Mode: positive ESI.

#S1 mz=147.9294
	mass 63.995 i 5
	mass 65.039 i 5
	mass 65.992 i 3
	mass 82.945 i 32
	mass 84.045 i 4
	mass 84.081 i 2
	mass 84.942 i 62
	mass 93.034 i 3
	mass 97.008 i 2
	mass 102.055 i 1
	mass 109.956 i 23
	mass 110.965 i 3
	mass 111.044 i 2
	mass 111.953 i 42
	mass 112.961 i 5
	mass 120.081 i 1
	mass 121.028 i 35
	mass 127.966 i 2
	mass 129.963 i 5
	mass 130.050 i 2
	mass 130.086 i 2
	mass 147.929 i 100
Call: Best ion formula, uncertain: C2H3Cl3N+. The selected precursor is its M+2 isotope peak. Eluted at 7.5 min. Energy setting: 30.

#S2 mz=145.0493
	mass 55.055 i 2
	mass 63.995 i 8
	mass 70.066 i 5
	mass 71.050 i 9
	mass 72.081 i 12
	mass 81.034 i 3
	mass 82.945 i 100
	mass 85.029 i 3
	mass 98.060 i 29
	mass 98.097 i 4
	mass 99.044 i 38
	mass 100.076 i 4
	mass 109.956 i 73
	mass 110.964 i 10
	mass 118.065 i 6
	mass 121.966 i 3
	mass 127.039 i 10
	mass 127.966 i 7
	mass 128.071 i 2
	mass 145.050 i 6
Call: Composition C6H9O4+; not identified further. Some main peaks are unassigned, so the spectrum may be mixed. Eluted at 7.5 min. Energy setting: 30.

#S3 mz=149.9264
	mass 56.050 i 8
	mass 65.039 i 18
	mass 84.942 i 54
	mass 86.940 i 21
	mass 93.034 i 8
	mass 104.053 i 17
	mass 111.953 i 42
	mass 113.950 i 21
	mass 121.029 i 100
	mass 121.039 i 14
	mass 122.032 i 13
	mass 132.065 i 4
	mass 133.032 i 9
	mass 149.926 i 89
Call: Unknown. The spectrum may be mixed. Eluted at 7.5 min. Energy setting: 30.

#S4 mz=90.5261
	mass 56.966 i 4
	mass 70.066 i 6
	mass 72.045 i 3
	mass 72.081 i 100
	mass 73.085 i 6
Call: No confident match or formula. The spectrum may be mixed. Eluted at 7.5 min. Energy setting: 30.

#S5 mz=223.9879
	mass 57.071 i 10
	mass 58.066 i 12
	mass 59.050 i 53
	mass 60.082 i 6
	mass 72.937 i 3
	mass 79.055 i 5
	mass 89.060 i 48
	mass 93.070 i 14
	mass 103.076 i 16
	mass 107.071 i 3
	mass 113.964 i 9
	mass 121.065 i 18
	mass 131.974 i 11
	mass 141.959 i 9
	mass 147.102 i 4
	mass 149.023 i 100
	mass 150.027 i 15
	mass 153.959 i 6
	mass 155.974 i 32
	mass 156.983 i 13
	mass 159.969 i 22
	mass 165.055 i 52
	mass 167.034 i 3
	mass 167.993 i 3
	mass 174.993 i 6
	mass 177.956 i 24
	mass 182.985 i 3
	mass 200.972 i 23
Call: No annotation. The spectrum may be mixed. Eluted at 7.5 min. Energy setting: 30.

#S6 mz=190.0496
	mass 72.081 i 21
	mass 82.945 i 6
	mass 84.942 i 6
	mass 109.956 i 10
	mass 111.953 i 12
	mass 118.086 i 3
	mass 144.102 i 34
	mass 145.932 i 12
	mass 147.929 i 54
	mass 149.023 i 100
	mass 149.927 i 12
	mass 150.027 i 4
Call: Best ion formula, uncertain: C10H8NO3+. Some main peaks are unassigned, so the spectrum may be mixed. Eluted at 7.5 min. Energy setting: 30.

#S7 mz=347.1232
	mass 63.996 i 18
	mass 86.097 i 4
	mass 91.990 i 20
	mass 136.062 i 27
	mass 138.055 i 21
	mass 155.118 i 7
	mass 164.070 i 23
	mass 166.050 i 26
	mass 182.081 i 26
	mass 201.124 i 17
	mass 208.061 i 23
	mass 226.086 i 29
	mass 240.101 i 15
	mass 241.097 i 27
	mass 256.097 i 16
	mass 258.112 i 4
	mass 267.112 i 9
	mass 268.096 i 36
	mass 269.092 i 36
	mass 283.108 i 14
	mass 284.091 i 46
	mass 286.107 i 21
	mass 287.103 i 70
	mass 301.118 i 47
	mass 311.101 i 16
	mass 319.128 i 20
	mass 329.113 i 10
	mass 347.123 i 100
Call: Likely formula C17H18N2O6 ([M+H]+, ion C17H19N2O6+). Confidence 0.78. Eluted at 7.5 min. Energy setting: 30.
Fragment ions: 86.097: C5H12N+; 138.055: C7H8NO2+; 164.070: C9H10NO2+; 166.050: C8H8NO3+; 182.081: C9H12NO3+; 208.061: C10H10NO4+; 226.086: C14H12NO2+; 256.097: C15H14NO3+ loss of C2H5NO3; 258.112: C15H16NO3+ loss of C2H3NO3; 268.096: C16H14NO3+ loss of CH5NO3; 269.092: C15H13N2O3+ loss of C2H6O3; 283.108: C16H15N2O3+ loss of CH2O2 + H2O; 284.091: C16H14NO4+ loss of CH5NO2; 286.107: C16H16NO4+ loss of CH3NO2; 287.103: C15H15N2O4+ loss of C2H4O2; 319.128: C16H19N2O5+ loss of CO; 329.113: C17H17N2O5+ loss of H2O; 347.123: C17H19N2O6+ (precursor)

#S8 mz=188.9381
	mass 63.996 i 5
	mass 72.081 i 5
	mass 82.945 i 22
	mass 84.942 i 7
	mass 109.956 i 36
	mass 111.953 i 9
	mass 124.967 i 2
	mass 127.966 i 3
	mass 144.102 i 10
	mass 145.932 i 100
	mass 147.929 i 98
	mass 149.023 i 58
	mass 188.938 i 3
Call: Likely inorganic or metal-containing ion. Confidence 0.80. Eluted at 7.5 min. Energy setting: 30.

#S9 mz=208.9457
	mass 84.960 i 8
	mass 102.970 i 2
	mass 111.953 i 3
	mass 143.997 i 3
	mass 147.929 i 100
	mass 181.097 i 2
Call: Likely inorganic or metal-containing ion. Confidence 0.80. Eluted at 7.5 min. Energy setting: 30.

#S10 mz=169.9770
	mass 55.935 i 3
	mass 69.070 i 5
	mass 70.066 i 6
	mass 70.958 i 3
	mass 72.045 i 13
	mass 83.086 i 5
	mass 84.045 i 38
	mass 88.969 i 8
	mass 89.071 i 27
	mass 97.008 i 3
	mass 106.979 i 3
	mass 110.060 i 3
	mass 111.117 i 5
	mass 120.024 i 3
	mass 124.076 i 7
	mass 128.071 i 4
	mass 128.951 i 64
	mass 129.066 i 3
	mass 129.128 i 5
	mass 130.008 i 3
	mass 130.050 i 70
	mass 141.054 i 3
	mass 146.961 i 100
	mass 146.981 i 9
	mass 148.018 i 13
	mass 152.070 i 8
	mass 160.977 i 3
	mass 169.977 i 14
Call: Probably not a sample metabolite as such: iron adduct ion, FeC4H6N2O2+. Confidence 0.97. Eluted at 7.5 min. Energy setting: 30.

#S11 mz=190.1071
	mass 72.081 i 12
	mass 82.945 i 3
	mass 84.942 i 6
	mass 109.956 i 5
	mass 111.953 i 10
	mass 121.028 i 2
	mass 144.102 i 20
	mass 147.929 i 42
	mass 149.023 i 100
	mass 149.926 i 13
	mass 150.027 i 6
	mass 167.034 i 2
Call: Composition C8H16NO4+; not identified further. Some main peaks are unassigned, so the spectrum may be mixed. The spectrum may be mixed. Eluted at 7.5 min. Energy setting: 30.

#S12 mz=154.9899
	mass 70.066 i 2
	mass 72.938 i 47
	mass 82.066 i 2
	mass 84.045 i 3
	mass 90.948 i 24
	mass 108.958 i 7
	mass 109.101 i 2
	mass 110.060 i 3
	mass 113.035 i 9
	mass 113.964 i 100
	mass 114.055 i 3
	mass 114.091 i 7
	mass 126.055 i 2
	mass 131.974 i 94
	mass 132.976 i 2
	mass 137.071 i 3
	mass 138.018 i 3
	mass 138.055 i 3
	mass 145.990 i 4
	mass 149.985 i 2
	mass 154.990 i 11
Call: Likely inorganic or metal-containing ion. Confidence 0.80. Eluted at 7.5 min. Energy setting: 30.

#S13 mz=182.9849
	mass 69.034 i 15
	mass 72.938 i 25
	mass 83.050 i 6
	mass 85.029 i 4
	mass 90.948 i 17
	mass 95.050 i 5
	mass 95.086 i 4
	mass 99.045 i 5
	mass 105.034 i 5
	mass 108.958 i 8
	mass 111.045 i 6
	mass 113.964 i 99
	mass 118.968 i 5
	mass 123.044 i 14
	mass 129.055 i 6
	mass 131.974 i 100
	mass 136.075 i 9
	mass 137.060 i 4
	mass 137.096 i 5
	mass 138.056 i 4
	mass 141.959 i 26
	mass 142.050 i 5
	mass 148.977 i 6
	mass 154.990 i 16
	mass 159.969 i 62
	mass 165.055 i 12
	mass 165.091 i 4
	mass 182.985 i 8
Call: Precursor loses CO to 154.990. Eluted at 7.5 min. Energy setting: 30.

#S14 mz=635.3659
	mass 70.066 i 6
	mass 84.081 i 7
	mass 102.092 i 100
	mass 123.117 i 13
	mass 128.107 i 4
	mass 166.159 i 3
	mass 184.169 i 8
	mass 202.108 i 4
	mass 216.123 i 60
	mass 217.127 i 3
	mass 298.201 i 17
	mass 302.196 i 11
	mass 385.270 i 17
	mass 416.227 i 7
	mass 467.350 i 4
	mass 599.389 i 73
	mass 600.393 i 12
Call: Low-mass fragments fit 123.117 C9H15+, 102.092 C5H12NO+, 84.081 C5H10N+, 70.066 C4H8N+. Eluted at 7.5 min. Energy setting: 30.

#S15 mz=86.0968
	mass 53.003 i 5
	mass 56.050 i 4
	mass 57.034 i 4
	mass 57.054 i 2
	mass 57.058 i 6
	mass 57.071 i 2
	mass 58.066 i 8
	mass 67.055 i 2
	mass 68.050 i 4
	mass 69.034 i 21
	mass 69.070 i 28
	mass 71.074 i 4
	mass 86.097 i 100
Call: Likely formula C5H11N ([M+H]+, ion C5H12N+). Confidence 0.78. Eluted at 7.5 min. Energy setting: 30.
Candidates for C5H11N [M+H]+, with the chance of each: pentan-2-imine, CCCC(C)=N (15%); Piperidine, C1CCNCC1 (10%); none of these (75%)
Fragment ions: 56.050: C3H6N+ loss of C2H6; 57.071: C4H9+ loss of CH3N; 58.066: C3H8N+ loss of C2H4; 69.070: C5H9+ loss of NH3; 86.097: C5H12N+ (precursor)

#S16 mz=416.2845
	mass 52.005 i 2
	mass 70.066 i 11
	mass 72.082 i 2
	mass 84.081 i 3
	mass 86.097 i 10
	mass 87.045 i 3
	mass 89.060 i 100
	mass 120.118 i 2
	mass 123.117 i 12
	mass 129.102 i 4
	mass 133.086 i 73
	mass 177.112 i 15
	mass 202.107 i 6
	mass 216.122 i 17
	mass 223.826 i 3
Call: Likely formula C18H38O9 ([M+NH4]+, ion C18H42NO9+). A better scan would help confirm this. Confidence 0.78. Eluted at 7.5 min. Energy setting: 30.
Candidates for C18H38O9 [M+NH4]+, with the chance of each: 3,6,9,12,15,18,21,24-octaoxahexacosan-1-ol, CCOCCOCCOCCOCCOCCOCCOCCOCCO (30%); none of these (70%)
Fragment ions: 89.060: C4H9O2+; 123.117: C9H15+; 133.086: C6H13O3+; 177.112: C8H17O4+; 202.107: C9H16NO4+

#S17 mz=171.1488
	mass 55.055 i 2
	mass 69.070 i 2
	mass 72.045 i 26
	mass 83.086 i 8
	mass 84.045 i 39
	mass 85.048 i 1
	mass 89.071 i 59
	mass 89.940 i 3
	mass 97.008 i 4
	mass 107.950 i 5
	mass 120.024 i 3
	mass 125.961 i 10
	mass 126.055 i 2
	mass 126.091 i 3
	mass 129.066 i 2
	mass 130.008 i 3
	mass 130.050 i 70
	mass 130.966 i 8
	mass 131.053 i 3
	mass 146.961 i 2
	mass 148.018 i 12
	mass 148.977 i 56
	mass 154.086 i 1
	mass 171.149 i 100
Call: Best ion formula, uncertain: C9H19N2O+. Eluted at 7.5 min. Energy setting: 30.

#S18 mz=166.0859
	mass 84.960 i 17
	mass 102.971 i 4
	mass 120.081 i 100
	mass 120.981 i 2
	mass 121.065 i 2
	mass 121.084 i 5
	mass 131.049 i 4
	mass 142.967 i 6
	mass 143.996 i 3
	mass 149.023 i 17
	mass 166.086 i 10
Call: Likely Phenylalanine, NC(Cc1ccccc1)C(=O)O (C9H11NO2, [M+H]+). Confidence 0.86. Eluted at 7.5 min. Energy setting: 30.
Candidates for C9H11NO2 [M+H]+, with the chance of each: Phenylalanine, NC(Cc1ccccc1)C(=O)O (86%); none of these (14%)
Fragment ions: 120.081: C8H10N+ phenylalanine immonium; 166.086: C9H12NO2+ (precursor)

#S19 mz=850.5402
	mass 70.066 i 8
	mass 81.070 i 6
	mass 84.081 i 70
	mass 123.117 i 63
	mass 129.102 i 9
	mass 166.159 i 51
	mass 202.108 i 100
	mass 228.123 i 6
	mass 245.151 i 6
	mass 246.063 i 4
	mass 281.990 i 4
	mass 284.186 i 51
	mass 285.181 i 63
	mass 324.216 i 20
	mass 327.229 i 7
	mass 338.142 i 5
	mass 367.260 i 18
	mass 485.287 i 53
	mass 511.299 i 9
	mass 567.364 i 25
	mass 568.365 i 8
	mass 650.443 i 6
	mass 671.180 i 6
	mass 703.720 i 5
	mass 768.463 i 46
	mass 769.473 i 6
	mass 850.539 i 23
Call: Low-mass fragments fit 166.159 C11H20N+, 129.102 C6H13N2O+, 123.117 C9H15+, 84.081 C5H10N+, 81.070 C6H9+, 70.066 C4H8N+. Commonly read as 84.081 (lysine or pipecolate immonium), though other structures fit. Eluted at 7.5 min. Energy setting: 30.

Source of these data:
Organism or sample type: Mus musculus
Mass spectrometer: Thermo Q Exactive Orbitrap
Sample metadata: time: day 21 after surgery; material: kidney; treatment: unilateral ischemia-reperfusion (UIR); method: positive mode; strain: C57BL/6; surgery: UIR
Title: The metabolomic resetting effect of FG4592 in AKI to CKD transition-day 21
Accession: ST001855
